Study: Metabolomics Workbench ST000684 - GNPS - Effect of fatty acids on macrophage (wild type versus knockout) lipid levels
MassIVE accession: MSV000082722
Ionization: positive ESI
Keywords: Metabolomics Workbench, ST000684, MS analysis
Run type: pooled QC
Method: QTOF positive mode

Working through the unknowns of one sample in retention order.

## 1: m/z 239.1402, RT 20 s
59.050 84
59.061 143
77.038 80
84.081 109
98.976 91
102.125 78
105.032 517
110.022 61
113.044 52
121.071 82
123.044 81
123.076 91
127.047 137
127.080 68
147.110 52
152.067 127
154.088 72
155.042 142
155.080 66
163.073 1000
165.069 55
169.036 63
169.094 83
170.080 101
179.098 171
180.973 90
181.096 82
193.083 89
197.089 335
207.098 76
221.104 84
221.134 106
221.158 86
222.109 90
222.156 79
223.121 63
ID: Small ions: 123.044 C7H7O2+, 84.081 C5H10N+, 77.038 C6H5+, 59.061 C2H7N2+.

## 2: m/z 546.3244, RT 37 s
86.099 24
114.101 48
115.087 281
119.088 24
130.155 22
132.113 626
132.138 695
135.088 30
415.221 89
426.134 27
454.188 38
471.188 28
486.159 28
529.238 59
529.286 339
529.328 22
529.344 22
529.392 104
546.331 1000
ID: Small ions: 132.138 C7H18NO+, 132.113 C5H14N3O+, 115.087 C5H11N2O+, 114.101 C5H12N3+.

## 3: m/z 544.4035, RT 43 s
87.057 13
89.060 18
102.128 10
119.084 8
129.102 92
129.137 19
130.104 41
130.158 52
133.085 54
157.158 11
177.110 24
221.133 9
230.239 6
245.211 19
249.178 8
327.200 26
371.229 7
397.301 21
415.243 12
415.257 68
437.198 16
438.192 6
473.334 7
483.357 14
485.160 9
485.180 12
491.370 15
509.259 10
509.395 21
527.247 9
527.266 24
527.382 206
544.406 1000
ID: Tentative composition C26H58NO10+. This spectrum alone may not be enough to confirm it.

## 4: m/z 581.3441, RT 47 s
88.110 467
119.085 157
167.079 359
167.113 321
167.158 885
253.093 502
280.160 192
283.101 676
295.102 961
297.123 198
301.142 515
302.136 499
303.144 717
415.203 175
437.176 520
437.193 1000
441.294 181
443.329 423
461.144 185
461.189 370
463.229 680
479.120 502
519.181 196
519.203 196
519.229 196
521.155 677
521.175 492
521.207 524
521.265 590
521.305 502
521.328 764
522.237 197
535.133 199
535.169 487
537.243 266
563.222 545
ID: Small ions: 119.085 C9H11+.

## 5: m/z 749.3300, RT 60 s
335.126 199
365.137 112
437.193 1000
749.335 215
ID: Tentative formulas, best first: C38H54O13P+ 0.10.

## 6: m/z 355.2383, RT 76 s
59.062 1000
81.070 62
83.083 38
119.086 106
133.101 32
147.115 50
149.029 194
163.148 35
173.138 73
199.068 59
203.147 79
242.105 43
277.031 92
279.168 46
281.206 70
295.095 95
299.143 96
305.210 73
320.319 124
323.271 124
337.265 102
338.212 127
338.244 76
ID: Mass differences fit NH3 to 338.212. Small ions: 119.086 C9H11+, 81.070 C6H9+.

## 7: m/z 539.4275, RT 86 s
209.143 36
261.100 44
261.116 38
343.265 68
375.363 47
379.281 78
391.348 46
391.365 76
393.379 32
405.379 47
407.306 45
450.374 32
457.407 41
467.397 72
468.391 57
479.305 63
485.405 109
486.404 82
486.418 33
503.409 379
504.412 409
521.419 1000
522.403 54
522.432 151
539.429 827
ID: Unknown.

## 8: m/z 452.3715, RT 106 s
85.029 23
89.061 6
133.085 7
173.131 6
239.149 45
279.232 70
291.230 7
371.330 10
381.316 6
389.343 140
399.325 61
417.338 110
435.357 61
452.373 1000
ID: Likely formula C27H46O4 ([M+NH4]+, ion C27H50NO4+).
Possible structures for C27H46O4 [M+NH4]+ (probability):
  CC(C)CCCC(C)C1CCC2C3CC(=O)OC(C)(CCCCC(=O)O)C3CCC12C (0.17)
  CC(C)CCCC(C)C1CCC2C(CC(=O)O)C(C3(C)CCC(O)CC3=O)CCC12C (0.11)
  not listed (0.72)
Peak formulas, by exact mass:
  452.373: precursor
  417.338: C27H45O3+ (H2O + NH3 lost)
  399.325: C27H43O2+ (2 H2O + NH3 lost)
  389.343: C26H45O2+ (CH5NO2 lost)
  381.316: C27H41O+ (H9NO3 lost)
  371.330: C26H43O+ (CH7NO3 lost)
  291.230: C19H31O2+
  279.232: C18H31O2+

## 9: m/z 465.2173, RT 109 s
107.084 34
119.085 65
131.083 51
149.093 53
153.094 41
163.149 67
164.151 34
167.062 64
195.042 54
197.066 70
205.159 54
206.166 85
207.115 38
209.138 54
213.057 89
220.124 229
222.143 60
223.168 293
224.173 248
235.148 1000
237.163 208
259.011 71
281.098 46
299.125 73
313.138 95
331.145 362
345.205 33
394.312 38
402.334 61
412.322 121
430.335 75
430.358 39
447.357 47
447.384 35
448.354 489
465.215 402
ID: Small ions: 163.149 C12H19+, 119.085 C9H11+.

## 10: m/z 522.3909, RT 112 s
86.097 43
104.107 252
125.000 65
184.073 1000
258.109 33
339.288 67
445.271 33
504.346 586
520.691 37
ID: A weak lead: LPC O-19:1, C27H56NO6P, [M+H]+.
Peak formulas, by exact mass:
  339.288: C21H39O3+
  184.073: C5H15NO4P+
  125.000: C2H6O4P+
  104.107: C5H14NO+
  86.097: C5H12N+

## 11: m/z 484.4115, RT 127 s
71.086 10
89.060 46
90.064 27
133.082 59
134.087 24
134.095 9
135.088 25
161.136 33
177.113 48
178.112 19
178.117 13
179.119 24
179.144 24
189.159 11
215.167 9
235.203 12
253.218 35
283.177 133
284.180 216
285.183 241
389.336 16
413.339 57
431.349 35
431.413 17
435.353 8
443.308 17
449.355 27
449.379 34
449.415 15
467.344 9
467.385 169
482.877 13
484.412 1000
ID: Tentative composition C25H56NO7+. What was isolated is the M+2 isotope of that ion.

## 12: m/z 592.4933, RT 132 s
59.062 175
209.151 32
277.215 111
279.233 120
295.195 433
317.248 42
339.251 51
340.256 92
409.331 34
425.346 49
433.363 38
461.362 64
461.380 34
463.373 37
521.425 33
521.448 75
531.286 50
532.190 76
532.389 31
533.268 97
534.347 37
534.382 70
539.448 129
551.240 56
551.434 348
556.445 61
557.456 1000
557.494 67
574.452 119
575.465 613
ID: Mass differences fit NH3 to 575.465, H2O + NH3 to 557.456.

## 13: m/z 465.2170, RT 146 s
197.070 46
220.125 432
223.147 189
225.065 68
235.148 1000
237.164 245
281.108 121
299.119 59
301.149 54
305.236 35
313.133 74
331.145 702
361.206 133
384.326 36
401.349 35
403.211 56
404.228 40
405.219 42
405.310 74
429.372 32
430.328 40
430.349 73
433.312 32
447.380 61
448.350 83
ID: Tentative formulas, best first: C30H29N2O3+ 0.35.

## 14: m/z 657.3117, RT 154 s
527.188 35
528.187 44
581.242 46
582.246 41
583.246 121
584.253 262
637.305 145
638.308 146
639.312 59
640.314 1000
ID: Mass differences fit HF to 637.305.

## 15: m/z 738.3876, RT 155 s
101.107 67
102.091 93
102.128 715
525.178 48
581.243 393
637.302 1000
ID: Small ions: 102.128 C6H16N+, 101.107 C5H13N2+.

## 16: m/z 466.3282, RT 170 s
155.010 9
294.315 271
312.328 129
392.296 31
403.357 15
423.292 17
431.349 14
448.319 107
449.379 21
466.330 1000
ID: A weak lead: LPE O-18:1, C23H48NO6P, [M+H]+. Another ion of the same compound would help confirm this.
Peak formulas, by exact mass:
  466.330: precursor
  448.319: C23H47NO5P+ (H2O lost)
  294.315: C20H40N+
